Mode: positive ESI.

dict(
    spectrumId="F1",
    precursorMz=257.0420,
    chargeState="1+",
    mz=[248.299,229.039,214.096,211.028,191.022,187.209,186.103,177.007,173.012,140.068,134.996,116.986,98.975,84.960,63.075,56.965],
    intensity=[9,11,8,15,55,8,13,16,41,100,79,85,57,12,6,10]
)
Best ion formula, uncertain: C9H14KO6+. Another ion of the same compound would help confirm this. Much of the strong signal is not assigned to this ion. tR 171 s.

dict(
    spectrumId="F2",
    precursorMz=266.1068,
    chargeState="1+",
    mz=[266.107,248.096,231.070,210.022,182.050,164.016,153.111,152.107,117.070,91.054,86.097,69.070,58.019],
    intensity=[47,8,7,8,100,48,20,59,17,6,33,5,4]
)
[M+H]+ of C11H15N5OS; best candidate, uncertain: CSc1nc(NCC=C(C)CO)c2[nH]cnc2n1. tR 180 s.
Candidates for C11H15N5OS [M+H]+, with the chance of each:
CSc1nc(NCC=C(C)CO)c2[nH]cnc2n1 0.66
none of these 0.34
Peak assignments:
m/z 69.070 C5H9+
m/z 86.097 C5H12N+
m/z 91.054 C7H7+
m/z 152.107 C9H14NO+
m/z 164.016 C8H6NOS+
m/z 182.050 C6H8N5S+ loss of C5H8O
m/z 231.070 C11H11N4S+ loss of H2O + NH3
m/z 248.096 C11H14N5S+ loss of H2O
m/z 266.107 precursor

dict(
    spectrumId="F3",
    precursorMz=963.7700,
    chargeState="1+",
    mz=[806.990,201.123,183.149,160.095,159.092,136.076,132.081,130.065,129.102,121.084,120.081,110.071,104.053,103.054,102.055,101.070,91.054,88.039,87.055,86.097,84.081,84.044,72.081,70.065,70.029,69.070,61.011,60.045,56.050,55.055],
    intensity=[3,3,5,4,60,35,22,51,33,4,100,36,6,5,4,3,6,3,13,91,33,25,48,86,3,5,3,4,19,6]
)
By mass alone: 159.092 C10H11N2+, 136.076 C8H10NO+, 132.081 C9H10N+, 130.065 C9H8N+, 129.102 C6H13N2O+, 120.081 C8H10N+, 110.071 C5H8N3+, 103.054 C8H7+, 91.054 C7H7+, 87.055 C3H7N2O+, 86.097 C5H12N+, 84.081 C5H10N+, 84.044 C4H6NO+, 72.081 C4H10N+, 70.065 C4H8N+, 69.070 C5H9+, 56.050 C3H6N+, 55.055 C4H7+. Commonly read as 159.092 (tryptophan immonium), 136.076 (tyrosine immonium), 130.065 (indole methylene), though other structures fit. No formula scored well. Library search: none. tR 292 s.

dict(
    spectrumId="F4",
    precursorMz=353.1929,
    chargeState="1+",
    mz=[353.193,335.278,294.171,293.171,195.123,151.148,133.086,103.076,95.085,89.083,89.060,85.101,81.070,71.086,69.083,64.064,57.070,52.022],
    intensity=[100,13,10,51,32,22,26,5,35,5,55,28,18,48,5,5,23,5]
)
Likely formula C17H30O6 ([M+Na]+, ion C17H30NaO6+). tR 352 s.
Peak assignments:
m/z 57.070 C4H9+
m/z 71.086 C5H11+
m/z 81.070 C6H9+
m/z 85.101 C6H13+
m/z 89.060 C4H9O2+
m/z 95.085 C7H11+
m/z 103.076 C5H11O2+
m/z 133.086 C6H13O3+
m/z 151.148 C11H19+
m/z 195.123 C8H19O5+
m/z 293.171 C15H26NaO4+ loss of C2H4O2
m/z 353.193 precursor

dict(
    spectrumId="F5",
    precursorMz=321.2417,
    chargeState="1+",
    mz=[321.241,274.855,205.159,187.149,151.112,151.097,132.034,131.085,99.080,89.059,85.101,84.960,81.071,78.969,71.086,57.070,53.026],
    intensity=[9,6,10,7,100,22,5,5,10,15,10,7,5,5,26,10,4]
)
Likely formula C20H32O3 ([M+H]+, ion C20H33O3+). tR 375 s.
Candidates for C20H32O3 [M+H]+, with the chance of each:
CCC(C)(C)C(=O)OC1(C2=CCCCC2)CCC2C(O)CCC21 0.21
CCC(C)(C)C(=O)OC1(C2=C(C)CCC2)CC2CCCC2C1O 0.06
CC(C)=C(CC(C)(C)C)C(=O)OC12CC3CC(CC(O)(C3)C1)C2 0.05
(3-hydroxy-1-adamantyl) 2-tert-butyl-4-methylpent-3-enoate, CC(C)=CC(C(=O)OC12CC3CC(CC(O)(C3)C1)C2)C(C)(C)C 0.04
CC(C)=CC(C)(C(=O)OC12CC3CC(CC(O)(C3)C1)C2)C(C)C 0.04
none of these 0.60
Peak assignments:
m/z 57.070 C4H9+
m/z 71.086 C5H11+
m/z 81.071 C6H9+
m/z 85.101 C6H13+
m/z 99.080 C6H11O+
m/z 131.085 C10H11+
m/z 151.112 C10H15O+
m/z 187.149 C14H19+
m/z 205.159 C14H21O+
m/z 321.241 precursor

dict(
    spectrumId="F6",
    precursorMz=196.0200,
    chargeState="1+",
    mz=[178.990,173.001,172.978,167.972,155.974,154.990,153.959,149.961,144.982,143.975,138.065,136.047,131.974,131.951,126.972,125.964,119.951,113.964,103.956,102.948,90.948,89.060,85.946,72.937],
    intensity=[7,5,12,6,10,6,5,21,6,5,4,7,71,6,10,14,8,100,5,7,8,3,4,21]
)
Likely inorganic or metal-containing ion. tR 396 s.

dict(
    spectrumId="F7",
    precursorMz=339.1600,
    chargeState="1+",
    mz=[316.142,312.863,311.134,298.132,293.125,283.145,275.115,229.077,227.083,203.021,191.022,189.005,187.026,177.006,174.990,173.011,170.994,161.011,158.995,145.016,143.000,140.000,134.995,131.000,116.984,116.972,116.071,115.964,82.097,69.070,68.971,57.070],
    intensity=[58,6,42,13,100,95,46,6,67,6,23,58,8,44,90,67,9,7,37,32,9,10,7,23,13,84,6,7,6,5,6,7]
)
By mass alone: 69.070 C5H9+, 57.070 C4H9+. No formula scored well. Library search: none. tR 397 s.

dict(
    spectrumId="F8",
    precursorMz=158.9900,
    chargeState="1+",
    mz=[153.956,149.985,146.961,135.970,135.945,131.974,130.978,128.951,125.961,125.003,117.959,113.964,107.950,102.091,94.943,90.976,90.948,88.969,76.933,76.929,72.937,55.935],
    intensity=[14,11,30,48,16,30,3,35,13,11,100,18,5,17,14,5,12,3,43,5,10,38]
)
Likely inorganic or metal-containing ion. tR 403 s.

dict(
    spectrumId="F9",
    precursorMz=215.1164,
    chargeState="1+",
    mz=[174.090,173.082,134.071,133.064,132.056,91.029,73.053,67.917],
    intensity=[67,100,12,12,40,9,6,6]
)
By mass alone: 91.029 C5H3N2+. No formula scored well. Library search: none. tR 628 s.

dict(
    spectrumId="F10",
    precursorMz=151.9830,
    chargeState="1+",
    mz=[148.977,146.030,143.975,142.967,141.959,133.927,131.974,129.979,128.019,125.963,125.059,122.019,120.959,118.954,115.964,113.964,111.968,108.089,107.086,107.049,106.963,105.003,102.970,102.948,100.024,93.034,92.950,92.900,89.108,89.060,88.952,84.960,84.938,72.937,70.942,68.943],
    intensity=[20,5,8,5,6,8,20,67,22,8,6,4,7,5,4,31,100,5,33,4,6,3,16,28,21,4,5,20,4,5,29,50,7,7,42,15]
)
Likely inorganic or metal-containing ion. tR 750 s.

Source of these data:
Organism: Homo sapiens
Mass spectrometer: Q Exactive
Material: saliva
Time: waking
Extract: 80% methanol
Dataset: SEED - Saliva Dataset
Accession: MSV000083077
